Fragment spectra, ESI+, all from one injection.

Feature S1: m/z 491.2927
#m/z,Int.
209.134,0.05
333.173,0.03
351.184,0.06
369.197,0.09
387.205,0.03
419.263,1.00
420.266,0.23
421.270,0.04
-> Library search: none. Candidate ion formulas, none certain: C30H39N2O4+ 0.29. tR 281 s.

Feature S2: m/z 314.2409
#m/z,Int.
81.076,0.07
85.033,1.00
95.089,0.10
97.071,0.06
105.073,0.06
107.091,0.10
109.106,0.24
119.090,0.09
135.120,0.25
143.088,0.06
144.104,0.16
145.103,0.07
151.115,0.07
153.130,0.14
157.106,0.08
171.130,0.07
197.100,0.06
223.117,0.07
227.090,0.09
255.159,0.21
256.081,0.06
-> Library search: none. No formula scored well. tR 281 s.

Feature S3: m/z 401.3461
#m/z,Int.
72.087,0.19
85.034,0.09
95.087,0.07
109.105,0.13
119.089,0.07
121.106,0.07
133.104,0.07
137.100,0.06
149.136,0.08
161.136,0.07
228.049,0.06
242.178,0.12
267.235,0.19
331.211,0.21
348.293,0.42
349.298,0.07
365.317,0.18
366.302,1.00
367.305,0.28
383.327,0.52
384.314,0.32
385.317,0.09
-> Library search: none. No formula scored well. tR 287 s.

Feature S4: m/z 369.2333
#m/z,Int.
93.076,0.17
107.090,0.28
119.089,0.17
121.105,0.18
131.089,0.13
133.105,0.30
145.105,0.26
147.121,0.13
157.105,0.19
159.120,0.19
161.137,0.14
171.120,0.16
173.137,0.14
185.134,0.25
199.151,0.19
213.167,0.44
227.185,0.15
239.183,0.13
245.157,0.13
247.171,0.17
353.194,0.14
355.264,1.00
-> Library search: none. No formula scored well. tR 290 s.

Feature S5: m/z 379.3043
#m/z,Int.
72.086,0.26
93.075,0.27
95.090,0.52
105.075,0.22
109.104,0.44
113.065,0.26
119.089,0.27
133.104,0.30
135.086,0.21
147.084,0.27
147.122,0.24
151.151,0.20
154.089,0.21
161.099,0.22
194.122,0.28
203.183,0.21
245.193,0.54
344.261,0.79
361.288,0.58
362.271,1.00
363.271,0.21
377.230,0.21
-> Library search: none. No formula scored well. tR 302 s.

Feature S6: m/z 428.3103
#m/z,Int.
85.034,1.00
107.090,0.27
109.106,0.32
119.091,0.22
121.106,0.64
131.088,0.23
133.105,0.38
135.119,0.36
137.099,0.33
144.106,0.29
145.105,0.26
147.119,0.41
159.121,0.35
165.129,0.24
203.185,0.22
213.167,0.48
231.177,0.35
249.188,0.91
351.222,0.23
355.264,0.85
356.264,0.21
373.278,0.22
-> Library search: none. No formula scored well. tR 314 s.

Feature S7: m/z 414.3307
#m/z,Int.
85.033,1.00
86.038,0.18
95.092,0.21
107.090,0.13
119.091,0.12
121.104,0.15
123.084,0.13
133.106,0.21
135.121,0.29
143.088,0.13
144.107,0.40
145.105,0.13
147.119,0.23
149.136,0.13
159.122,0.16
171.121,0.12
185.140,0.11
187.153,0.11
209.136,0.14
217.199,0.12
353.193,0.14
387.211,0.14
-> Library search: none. No formula scored well. tR 318 s.

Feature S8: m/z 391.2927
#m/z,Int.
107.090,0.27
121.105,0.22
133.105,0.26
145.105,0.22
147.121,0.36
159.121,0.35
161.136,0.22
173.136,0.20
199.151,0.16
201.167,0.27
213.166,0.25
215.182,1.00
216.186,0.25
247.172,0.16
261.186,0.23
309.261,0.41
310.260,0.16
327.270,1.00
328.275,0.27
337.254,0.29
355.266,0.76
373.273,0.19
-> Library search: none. No formula scored well. tR 338 s.

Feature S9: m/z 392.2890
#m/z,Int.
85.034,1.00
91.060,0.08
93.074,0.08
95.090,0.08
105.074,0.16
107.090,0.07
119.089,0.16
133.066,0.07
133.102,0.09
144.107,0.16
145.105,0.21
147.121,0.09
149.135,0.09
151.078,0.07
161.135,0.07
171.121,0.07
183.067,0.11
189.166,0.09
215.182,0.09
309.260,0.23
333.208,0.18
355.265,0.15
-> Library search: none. No formula scored well. tR 365 s.

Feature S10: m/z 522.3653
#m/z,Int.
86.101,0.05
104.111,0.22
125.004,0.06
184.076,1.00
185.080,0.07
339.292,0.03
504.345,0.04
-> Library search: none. Candidate ion formulas, none certain: C26H52NO9+ 0.22. tR 412 s.

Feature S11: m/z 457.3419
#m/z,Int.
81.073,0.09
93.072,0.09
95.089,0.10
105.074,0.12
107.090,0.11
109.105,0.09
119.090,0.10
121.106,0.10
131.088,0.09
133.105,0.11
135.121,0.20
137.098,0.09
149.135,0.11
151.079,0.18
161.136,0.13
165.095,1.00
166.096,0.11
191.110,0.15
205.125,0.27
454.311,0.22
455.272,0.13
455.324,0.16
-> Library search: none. No formula scored well. tR 421 s.

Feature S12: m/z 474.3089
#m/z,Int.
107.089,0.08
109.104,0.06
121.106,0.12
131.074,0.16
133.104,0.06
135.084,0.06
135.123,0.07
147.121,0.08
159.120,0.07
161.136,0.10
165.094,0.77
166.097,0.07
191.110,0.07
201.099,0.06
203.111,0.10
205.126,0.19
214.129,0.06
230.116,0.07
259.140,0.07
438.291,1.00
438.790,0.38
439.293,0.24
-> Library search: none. No formula scored well. Mass differences fit 2 H2O to 438.291. tR 428 s.

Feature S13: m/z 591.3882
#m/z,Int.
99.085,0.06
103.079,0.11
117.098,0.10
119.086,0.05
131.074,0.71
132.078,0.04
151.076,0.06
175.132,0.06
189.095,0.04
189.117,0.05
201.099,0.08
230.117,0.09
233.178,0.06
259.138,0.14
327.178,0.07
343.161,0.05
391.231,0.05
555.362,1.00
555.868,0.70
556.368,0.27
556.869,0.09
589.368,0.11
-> Ion formula probably C34H55O8+. This scan alone may not settle the call. tR 438 s.

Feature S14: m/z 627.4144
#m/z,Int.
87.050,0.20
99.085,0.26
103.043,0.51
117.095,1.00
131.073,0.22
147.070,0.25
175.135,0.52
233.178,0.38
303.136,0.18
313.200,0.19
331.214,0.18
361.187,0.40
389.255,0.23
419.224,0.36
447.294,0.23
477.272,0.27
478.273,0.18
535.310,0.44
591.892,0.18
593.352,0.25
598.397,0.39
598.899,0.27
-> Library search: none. No formula scored well. tR 468 s.

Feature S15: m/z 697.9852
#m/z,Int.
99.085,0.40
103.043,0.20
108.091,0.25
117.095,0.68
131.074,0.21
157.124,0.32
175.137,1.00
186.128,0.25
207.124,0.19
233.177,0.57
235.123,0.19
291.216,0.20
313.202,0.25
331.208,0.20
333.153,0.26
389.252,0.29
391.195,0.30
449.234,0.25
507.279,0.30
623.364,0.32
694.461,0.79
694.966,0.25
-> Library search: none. No formula scored well. tR 478 s.

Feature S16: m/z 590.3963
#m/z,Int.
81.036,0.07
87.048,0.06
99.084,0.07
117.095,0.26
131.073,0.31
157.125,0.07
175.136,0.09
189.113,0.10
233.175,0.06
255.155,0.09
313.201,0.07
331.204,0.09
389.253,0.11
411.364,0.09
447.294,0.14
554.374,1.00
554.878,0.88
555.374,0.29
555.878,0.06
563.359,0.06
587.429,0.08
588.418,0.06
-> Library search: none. No formula scored well. Mass differences fit 2 H2O to 554.374. tR 484 s.

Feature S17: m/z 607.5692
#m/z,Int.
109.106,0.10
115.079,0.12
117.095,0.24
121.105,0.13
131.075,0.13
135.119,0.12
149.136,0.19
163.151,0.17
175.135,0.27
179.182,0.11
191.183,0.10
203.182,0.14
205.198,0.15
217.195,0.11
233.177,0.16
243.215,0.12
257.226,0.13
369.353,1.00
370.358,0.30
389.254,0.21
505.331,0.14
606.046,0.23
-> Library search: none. No formula scored well. tR 510 s.

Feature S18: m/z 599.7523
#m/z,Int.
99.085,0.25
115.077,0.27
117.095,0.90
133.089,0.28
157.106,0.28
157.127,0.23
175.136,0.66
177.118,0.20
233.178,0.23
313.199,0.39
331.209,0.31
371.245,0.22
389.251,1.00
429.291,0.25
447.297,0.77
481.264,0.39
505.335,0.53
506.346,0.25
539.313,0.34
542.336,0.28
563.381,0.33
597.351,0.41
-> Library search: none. No formula scored well. tR 510 s.

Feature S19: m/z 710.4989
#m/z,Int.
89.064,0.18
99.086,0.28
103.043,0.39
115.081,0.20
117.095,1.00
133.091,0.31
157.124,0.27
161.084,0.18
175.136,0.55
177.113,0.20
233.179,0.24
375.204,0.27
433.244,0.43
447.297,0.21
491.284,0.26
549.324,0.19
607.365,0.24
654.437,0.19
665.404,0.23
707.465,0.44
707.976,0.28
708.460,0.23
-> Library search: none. No formula scored well. Mass differences fit C4H8 to 654.437. tR 519 s.

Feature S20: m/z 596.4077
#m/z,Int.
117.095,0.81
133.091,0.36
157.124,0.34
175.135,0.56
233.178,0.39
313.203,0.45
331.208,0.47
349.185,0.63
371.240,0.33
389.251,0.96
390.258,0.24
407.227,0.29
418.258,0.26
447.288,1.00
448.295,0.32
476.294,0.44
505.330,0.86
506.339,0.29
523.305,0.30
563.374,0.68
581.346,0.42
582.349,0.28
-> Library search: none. No formula scored well. tR 537 s.

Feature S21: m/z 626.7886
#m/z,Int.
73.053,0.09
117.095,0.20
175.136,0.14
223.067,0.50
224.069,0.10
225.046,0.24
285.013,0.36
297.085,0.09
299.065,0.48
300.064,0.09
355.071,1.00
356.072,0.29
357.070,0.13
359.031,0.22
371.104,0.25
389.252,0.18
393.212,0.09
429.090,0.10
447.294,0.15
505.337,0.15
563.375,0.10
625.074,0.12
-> Likely siloxane background ion. Confidence 0.95. tR 545 s.

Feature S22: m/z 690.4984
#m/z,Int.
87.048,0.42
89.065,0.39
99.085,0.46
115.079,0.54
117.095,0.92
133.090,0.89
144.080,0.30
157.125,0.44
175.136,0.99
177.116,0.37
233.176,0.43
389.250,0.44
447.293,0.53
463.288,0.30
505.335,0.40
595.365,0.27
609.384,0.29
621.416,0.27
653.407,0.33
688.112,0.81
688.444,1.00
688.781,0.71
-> Ion formula probably C33H72NO13+. This spectrum alone may not be enough to confirm it. Much of the strong signal is not assigned to this ion. tR 546 s.

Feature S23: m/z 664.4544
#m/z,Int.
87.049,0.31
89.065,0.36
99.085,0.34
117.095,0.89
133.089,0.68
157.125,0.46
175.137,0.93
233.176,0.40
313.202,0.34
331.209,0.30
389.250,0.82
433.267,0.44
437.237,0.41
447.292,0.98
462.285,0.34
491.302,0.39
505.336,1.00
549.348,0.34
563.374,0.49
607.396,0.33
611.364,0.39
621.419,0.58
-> Ion formula probably C30H66NO14+. This spectrum alone may not be enough to confirm it. tR 552 s.

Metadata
Source: Mus musculus
Instrument: impact
This injection: latitude and longitude as deposited: 32.84 N, 117.26 W; extract: 50% methanol; time: day 7 post-infection; health: Chagas disease (infected); material: feces; treatment: Trypanosoma cruzi infection (CL+Luc); infection phase: post; method: LC-MS C18 positive ESI, maXis Impact
Tags: Chagas, fecal, Trypanosoma cruzi
